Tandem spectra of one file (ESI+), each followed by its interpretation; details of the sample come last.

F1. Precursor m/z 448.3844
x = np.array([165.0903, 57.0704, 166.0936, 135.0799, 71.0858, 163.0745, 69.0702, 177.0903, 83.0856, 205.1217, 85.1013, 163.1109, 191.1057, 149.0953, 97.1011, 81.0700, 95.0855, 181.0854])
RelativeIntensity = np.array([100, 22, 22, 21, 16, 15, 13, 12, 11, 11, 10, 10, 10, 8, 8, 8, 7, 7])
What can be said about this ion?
Small ions: 71.0858 C5H11+, 69.0702 C5H9+, 57.0704 C4H9+. Observed at 574 s.

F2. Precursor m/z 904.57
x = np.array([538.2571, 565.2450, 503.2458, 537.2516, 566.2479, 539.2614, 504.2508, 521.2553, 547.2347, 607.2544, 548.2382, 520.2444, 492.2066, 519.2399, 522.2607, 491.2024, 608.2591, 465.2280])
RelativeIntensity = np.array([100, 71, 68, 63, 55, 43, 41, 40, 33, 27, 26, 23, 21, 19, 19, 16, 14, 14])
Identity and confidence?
[M+H]+ of C55H74N4O7; a weak lead is C=Cc1c(C)c2cc3nc(c4c5nc(cc6[nH]c(cc1[nH]2)c(C)c6CC)C(C)=C5C(=O)OC4(O)C(=O)OC)C(CCC(=O)OCC=C(C)CCCC(C)CCCC(C)CCCC(C)C)C3C or something close to it. Class: Tetrapyrroles and derivatives. The selected precursor is its M+1 isotope peak. Estimated probability 0.52. Observed at 570 s.

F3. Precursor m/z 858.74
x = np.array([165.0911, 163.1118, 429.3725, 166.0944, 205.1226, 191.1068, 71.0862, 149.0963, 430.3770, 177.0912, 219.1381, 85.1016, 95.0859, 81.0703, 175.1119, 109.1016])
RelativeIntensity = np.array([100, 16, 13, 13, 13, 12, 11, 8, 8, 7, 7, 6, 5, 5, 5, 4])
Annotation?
Small ions: 163.1118 C11H15O+, 149.0963 C10H13O+, 71.0862 C5H11+. Observed at 575 s.

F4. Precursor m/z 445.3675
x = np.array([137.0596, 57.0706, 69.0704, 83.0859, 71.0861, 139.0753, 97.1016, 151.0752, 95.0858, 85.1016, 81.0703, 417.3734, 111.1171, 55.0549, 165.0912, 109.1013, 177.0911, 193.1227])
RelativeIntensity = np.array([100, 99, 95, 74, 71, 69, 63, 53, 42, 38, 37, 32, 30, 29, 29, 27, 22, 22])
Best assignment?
Small ions: 83.0859 C6H11+, 71.0861 C5H11+, 69.0704 C5H9+. Observed at 573 s.

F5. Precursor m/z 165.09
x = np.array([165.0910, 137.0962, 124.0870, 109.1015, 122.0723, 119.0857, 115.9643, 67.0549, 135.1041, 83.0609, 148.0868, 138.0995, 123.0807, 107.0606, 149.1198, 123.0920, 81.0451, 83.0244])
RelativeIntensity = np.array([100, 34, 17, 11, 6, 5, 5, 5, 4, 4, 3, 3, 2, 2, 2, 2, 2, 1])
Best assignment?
Small ions: 137.0962 C9H13O+, 124.0870 C6H10N3+, 109.1015 C8H13+. Observed at 573 s.

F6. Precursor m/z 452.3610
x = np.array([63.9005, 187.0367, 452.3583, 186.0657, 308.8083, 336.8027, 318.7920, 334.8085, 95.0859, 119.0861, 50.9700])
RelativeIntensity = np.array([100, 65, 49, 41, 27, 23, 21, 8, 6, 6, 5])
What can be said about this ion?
Small ions: 119.0861 C9H11+, 95.0859 C7H11+. Observed at 576 s.

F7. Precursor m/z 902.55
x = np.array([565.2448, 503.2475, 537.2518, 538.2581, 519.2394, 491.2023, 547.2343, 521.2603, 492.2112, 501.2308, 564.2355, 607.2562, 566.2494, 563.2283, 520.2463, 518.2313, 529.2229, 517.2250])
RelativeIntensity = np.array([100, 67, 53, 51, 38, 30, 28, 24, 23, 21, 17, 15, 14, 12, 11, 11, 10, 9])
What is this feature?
Tentative composition C55H73N4O7+. The selected precursor is its M+1 isotope peak. Estimated probability 0.69. Observed at 567 s.

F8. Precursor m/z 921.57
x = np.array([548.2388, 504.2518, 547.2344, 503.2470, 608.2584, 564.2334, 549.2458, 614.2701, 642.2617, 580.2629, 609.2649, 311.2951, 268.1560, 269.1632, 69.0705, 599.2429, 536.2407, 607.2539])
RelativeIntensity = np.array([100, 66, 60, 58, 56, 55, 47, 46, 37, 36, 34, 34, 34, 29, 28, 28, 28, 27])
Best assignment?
Small ions: 69.0705 C5H9+. Observed at 567 s.

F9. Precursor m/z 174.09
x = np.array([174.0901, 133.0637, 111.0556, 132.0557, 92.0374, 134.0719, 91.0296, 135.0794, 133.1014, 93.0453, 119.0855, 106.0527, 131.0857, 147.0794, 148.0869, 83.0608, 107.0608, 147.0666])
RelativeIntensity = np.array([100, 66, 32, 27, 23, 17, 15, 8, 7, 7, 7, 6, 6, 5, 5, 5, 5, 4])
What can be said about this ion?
Small ions: 134.0719 C7H8N3+, 132.0557 C7H6N3+, 119.0855 C9H11+. Observed at 572 s.

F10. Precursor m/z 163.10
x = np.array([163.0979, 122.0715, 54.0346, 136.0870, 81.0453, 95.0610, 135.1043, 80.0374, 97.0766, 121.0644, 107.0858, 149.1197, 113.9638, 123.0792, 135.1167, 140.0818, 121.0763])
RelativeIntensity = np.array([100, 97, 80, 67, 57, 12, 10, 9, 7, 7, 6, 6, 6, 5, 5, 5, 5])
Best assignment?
Small ions: 122.0715 C6H8N3+, 95.0610 C5H7N2+, 81.0453 C4H5N2+. Observed at 572 s.

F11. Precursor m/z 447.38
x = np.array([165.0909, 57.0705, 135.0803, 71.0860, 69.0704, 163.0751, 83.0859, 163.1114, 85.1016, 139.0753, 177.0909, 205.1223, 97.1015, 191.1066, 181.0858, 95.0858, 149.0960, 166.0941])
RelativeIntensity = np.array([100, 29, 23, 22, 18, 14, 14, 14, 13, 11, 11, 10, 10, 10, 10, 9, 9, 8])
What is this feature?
Small ions: 135.0803 C9H11O+, 71.0860 C5H11+, 69.0704 C5H9+. Observed at 574 s.

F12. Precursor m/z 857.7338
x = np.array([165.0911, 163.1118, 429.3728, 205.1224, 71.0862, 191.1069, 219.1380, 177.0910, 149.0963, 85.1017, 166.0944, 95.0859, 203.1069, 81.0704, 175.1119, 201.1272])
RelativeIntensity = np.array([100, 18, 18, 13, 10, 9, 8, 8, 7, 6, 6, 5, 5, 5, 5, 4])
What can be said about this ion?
Small ions: 163.1118 C11H15O+, 149.0963 C10H13O+, 71.0862 C5H11+. Observed at 575 s.

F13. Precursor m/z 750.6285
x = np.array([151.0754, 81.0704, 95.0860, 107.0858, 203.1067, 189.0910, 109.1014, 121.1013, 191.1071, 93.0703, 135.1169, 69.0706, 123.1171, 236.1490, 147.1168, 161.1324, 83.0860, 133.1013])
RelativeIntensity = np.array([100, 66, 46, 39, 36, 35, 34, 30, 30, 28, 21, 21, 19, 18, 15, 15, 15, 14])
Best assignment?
Small ions: 107.0858 C8H11+, 95.0860 C7H11+, 81.0704 C6H9+. Observed at 573 s.

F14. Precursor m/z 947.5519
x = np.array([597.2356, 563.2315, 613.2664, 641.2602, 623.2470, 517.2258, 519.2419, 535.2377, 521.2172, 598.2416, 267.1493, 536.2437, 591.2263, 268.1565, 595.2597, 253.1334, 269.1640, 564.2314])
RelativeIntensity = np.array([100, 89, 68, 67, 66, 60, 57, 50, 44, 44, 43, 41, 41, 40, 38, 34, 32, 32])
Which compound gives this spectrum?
Unassigned. Observed at 567 s.

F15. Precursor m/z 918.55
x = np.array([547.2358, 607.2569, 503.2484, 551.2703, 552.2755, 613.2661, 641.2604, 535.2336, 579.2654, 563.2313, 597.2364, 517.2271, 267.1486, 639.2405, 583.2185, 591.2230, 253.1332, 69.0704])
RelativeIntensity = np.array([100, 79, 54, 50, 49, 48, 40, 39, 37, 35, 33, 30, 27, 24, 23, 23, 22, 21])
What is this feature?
Small ions: 69.0704 C5H9+. Observed at 566 s.

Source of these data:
Species: Euphorbiaceae
Acquired on: Q-Exactive Plus
Preparation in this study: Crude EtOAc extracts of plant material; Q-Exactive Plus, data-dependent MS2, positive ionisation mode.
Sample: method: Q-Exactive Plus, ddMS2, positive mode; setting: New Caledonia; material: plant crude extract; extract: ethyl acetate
Title: New Caledonian Euphorbiaceae part1
Keywords: euphorbiaceae, new-caledonia
